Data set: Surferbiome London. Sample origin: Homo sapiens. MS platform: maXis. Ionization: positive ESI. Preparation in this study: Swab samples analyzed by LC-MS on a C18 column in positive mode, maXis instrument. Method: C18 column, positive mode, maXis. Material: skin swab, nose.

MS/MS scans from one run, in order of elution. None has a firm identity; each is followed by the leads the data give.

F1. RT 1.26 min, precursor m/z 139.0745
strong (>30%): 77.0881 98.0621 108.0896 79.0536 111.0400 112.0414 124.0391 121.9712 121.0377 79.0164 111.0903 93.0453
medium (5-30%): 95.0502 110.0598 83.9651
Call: Losses from the precursor: C2H4O2 to 79.0536. Low-mass fragments fit 110.0598 C6H8NO+, 79.0536 C6H7+.

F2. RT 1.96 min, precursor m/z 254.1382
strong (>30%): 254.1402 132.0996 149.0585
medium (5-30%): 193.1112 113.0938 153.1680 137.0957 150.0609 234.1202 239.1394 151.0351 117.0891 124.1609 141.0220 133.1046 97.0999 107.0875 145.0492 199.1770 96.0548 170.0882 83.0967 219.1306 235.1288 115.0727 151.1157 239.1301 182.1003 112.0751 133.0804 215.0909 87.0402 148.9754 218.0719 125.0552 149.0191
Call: Low-mass fragments fit 137.0957 C9H13O+, 97.0999 C7H13+, 96.0548 C4H6N3+.

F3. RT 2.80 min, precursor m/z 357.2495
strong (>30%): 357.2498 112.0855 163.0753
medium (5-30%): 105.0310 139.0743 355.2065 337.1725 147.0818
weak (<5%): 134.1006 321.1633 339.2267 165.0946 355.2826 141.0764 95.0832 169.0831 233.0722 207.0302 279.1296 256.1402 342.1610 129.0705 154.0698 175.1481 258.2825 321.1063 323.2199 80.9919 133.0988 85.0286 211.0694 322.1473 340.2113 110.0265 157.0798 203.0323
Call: Low-mass fragments fit 85.0286 C4H5O2+. Formula candidates: C17H33N4O4+ (score 0.11, explains 46%).

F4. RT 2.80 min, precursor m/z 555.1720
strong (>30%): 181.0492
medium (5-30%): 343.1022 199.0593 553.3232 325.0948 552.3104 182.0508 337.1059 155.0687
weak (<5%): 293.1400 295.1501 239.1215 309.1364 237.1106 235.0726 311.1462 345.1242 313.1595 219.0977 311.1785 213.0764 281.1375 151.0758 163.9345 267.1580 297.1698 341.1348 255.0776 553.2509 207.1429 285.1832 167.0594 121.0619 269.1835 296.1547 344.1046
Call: Likely formula C25H30O14 ([M+H]+, ion C25H31O14+). (p = 0.79).
Fragment ions: 155.0687: C8H11O3+; 181.0492: C9H9O4+; 199.0593: C9H11O5+; 343.1022: C15H19O9+

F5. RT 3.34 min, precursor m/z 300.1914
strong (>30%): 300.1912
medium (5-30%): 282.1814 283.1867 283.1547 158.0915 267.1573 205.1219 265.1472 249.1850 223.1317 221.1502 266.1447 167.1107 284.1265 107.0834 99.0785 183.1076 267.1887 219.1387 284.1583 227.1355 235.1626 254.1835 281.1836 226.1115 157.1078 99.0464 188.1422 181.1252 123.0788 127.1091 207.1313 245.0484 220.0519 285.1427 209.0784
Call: Tentative composition C14H26N3O4+. This spectrum alone may not be enough to confirm it.

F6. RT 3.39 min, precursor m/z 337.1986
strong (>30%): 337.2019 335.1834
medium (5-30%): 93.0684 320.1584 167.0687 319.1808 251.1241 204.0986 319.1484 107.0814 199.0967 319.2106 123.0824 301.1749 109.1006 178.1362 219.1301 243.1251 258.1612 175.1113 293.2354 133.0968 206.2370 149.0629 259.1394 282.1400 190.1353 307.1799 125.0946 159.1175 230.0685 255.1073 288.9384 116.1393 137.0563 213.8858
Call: Losses from the precursor: 2 H2O to 301.1749. Low-mass fragments fit 109.1006 C8H13+.

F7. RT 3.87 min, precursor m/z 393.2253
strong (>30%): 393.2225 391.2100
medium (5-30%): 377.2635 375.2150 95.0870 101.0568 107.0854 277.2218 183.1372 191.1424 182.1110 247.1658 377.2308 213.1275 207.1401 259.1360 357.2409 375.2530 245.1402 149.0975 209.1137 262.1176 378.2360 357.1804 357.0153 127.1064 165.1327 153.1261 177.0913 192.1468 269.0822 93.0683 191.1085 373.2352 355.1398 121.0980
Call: Losses from the precursor: C6H10O4 to 247.1658. Low-mass fragments fit 107.0854 C8H11+.

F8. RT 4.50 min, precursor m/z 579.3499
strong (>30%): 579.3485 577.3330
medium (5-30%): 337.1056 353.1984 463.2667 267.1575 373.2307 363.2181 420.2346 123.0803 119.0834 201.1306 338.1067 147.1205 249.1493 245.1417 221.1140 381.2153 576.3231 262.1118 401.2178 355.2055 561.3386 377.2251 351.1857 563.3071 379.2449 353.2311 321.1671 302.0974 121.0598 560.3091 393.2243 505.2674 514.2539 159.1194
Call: Losses from the precursor: H2O to 561.3386. Low-mass fragments fit 123.0803 C8H11O+.

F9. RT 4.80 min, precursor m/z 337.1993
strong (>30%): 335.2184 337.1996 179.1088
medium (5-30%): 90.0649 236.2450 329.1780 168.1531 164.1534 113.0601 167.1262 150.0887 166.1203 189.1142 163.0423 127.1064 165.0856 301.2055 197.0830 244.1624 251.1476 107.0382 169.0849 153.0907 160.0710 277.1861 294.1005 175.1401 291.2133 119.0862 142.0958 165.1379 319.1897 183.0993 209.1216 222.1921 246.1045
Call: Low-mass fragments fit 165.1379 C10H17N2+, 113.0601 C6H9O2+.

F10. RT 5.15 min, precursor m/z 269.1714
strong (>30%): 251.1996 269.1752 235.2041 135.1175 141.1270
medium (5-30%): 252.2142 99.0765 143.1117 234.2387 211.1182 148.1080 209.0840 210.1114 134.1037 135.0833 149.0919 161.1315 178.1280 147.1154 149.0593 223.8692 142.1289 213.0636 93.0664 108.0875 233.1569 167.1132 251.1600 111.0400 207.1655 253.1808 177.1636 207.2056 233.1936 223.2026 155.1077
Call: Losses from the precursor: H2O to 251.1600, HCl to 233.1936. Low-mass fragments fit 147.1154 C11H15+, 141.1270 C9H17O+.

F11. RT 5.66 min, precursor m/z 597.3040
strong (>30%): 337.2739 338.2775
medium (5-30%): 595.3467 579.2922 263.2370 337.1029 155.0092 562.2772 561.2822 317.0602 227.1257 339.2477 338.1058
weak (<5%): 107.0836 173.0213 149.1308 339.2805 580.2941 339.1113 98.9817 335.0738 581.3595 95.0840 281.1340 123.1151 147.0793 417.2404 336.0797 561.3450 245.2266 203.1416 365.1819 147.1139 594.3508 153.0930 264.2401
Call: A weak lead: LPI 18:2, C27H49O12P, [M+H]+. (p = 0.56).
Fragment ions: 155.0092: C3H8O5P+; 173.0213: C3H10O6P+; 227.1257: C12H19O4+; 263.2370: C18H31O+; 337.1029: C13H22O8P+; 337.2739: C21H37O3+; 561.2822: C27H46O10P+ (2 H2O lost); 579.2922: C27H48O11P+ (H2O lost)

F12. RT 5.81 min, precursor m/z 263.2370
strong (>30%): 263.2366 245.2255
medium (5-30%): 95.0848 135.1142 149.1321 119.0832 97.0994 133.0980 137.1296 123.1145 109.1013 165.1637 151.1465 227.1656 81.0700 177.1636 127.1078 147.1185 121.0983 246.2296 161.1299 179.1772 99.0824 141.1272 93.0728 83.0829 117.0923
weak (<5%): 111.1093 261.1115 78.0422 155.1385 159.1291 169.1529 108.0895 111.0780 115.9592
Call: Tentative composition C18H31O+. This ion alone may not settle the call.

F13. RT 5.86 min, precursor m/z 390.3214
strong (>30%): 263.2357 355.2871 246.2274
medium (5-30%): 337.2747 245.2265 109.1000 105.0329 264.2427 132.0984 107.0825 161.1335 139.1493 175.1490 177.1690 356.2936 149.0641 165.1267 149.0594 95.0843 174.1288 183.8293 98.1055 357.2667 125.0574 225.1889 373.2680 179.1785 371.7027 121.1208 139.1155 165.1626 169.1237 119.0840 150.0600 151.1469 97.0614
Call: Tentative composition C21H44NO5+.

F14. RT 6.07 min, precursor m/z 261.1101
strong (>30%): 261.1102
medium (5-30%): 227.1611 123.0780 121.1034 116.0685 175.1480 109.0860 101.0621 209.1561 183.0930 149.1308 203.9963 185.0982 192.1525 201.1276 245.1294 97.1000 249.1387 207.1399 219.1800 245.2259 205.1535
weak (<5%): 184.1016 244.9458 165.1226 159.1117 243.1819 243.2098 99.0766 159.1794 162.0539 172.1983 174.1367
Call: Tentative composition C13H18NaO4+. This ion alone may not settle the call.

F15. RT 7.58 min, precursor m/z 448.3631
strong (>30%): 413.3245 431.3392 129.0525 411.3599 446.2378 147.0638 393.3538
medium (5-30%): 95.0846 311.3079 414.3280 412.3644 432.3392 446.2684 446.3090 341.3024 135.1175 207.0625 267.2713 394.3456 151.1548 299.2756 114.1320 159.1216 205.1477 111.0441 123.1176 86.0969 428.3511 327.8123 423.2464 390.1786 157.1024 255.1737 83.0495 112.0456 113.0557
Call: [M+NH4]+ of C24H46O6; a weak lead is Sorbitan stearate, CCCCCCCCCCCCCCCCCC(=O)OCC(O)C1OCC(O)C1O or something close to it. Some main peaks are unassigned, so the spectrum may be mixed.

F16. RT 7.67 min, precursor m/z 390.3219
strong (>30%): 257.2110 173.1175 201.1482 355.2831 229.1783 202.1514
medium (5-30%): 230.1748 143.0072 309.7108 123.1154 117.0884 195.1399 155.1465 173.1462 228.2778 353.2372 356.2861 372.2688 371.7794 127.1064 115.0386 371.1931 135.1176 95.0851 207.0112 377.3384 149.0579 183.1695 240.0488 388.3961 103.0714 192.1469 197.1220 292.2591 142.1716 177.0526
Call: Tentative composition C21H44NO5+. (p = 0.87).
Fragment ions: 95.0851: C7H11+; 115.0386: C5H7O3+; 123.1154: C9H15+; 173.1175: C9H17O3+; 201.1482: C11H21O3+; 229.1783: C13H25O3+; 230.1748: C12H24NO3+; 257.2110: C15H29O3+; 355.2831: C21H39O4+ (H2O + NH3 lost)
